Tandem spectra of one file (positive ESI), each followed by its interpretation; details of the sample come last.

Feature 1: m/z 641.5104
> 50 %: m/z 641.5078 [C36H69N2O7+ precursor], 294.2418 [C18H32NO2+]
10–50 %: m/z 624.5041, 623.4993 [C36H67N2O6+ (H2O lost)], 536.4650 [C33H62NO4+], 417.2957 [C21H41N2O6+], 400.2870, 399.2848 [C21H39N2O5+], 381.2765 [C21H37N2O4+], 337.1067, 330.2661 [C21H34N2O+•], 325.1963, 312.2526 [C18H34NO3+], 295.2487, 266.2479 [C17H32NO+], 238.2270, 237.2202 [C16H29O+], 145.0596 [C5H9N2O3+], 106.0487
≤ 10 %: m/z 382.2739, 219.2113 [C16H27+], 163.0725
Result: Likely formula C36H68N2O7 ([M+H]+, ion C36H69N2O7+). RT 9.2 min.
Chance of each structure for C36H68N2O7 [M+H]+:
0.14 Topostin D (D640), CCCCCCCCCCCCCC(CC(=O)NCC(=O)NC(CO)C(=O)O)OC(=O)CCCCCCCCCCCC(C)C
0.14 CC(C)CCCCCCCCCCCC(=O)OC(CCCCCCCCCCC(C)C)CC(=O)NCC(=O)NC(CO)C(=O)O
0.04 NAGlySer 15:0/16:0, CCCCCCCCCCCCCCC(=O)OC(CCCCCCCC)CCCCCCC(=O)NCC(=O)NC(CO)C(=O)O
0.68 none of these

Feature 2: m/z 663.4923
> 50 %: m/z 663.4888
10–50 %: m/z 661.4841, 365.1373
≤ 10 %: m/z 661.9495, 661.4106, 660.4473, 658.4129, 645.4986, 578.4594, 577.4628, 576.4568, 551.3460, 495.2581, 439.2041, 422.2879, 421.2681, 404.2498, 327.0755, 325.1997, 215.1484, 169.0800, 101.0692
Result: Best ion formula, uncertain: C36H68N2NaO7+. This scan alone may not settle the call. RT 9.2 min.

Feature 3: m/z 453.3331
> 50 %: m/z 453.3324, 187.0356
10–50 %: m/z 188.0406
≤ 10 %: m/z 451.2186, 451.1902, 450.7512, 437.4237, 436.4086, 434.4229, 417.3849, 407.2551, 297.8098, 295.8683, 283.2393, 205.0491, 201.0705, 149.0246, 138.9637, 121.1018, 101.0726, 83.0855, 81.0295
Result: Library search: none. Formula: undetermined. Fragments with one fitting formula: 121.1018 C9H13+, 83.0855 C6H11+. RT 9.2 min.

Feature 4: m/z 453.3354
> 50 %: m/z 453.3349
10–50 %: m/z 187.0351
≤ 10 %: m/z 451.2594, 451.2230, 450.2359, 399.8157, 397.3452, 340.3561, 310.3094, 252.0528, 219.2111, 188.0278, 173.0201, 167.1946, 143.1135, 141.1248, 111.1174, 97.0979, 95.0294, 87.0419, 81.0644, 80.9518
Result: Best ion formula, uncertain: C30H45O3+. RT 9.2 min.

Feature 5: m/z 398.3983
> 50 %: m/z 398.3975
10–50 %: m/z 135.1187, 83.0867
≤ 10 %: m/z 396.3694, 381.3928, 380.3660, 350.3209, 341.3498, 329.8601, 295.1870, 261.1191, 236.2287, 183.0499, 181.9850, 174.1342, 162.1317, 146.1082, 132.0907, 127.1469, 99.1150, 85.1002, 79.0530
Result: Best ion formula, uncertain: C25H52NO2+. RT 9.2 min.

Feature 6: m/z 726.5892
> 50 %: m/z 262.2525 [C18H32N+]
10–50 %: m/z 724.5785, 723.5737, 709.5820, 708.5795 [C42H78NO7+ (H2O lost)], 546.5263 [C36H68NO2+], 280.2632 [C18H34NO+], 263.2583
≤ 10 %: m/z 725.0403, 724.9919, 724.5269, 723.4611, 710.5686, 685.4303, 564.5417, 547.5112, 530.5283 [C36H68NO+], 528.5095, 516.5136 [C35H66NO+], 281.2608, 250.2508, 87.0410
Result: Tentatively the lipid HexCer 36:2;O2 (C42H79NO8, [M+H]+). RT 9.3 min.

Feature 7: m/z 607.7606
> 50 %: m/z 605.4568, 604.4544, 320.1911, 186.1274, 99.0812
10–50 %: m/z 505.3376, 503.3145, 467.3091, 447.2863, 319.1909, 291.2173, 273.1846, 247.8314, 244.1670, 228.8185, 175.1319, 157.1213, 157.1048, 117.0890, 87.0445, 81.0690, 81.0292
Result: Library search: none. Formula: undetermined. Fragments with one fitting formula: 99.0812 C6H11O+, 87.0445 C4H7O2+, 81.0690 C6H9+. RT 9.3 min.

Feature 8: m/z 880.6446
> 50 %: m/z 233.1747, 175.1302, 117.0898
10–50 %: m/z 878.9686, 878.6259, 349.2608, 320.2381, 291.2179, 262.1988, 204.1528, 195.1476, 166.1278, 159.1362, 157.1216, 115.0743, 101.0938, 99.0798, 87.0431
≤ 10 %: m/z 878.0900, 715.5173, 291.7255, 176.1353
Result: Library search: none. Formula: undetermined. Fragments with one fitting formula: 87.0431 C4H7O2+. RT 9.3 min.

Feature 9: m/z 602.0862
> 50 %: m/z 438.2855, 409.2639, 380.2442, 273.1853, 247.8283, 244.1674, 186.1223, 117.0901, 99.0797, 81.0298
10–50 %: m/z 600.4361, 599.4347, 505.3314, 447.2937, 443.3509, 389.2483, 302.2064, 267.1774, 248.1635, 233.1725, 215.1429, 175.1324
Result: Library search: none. Formula: undetermined. RT 9.3 min.

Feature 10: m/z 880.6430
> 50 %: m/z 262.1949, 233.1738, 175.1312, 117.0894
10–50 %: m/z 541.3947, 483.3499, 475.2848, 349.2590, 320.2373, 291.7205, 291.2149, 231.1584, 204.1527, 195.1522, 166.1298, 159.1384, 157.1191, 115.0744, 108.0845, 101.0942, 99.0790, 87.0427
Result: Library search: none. Formula: undetermined. Fragments with one fitting formula: 159.1384 C9H19O2+. RT 9.4 min.

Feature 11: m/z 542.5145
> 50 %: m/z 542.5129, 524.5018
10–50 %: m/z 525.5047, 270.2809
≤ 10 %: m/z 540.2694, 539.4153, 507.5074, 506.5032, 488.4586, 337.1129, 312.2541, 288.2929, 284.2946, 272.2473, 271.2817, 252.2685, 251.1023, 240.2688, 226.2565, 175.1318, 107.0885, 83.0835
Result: Likely formula C33H67NO4 ([M+H]+, ion C33H68NO4+). RT 9.4 min.

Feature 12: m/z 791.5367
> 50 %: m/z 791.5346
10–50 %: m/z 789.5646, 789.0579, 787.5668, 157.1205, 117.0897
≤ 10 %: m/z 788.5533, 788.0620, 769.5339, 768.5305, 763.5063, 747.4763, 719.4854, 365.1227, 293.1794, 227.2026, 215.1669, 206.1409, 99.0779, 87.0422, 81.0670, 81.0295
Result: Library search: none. Formula: undetermined. Mass differences fit C2H4 to 763.5063. RT 9.5 min.

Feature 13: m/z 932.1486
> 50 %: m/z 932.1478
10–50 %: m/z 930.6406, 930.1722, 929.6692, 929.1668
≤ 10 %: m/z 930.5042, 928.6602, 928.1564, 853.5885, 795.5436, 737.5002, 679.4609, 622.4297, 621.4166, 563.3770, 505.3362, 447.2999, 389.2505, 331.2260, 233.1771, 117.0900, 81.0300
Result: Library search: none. Formula: undetermined. RT 9.5 min.

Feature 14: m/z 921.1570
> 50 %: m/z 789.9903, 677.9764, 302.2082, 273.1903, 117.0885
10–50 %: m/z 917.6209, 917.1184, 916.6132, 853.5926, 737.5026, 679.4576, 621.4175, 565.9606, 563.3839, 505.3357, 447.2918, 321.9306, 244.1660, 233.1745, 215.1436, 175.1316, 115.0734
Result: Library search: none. Formula: undetermined. RT 9.5 min.

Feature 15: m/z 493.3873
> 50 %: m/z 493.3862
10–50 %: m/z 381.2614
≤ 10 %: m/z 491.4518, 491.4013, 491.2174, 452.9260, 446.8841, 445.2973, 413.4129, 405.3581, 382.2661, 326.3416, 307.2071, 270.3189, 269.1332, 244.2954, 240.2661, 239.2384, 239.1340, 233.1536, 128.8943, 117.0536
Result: Best ion formula, uncertain: C28H54NaO5+. This scan alone may not settle the call. RT 9.5 min.

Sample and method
Species: Homo sapiens
Mass spectrometer: maXis
Material: feces
Study: Danone fermentation study
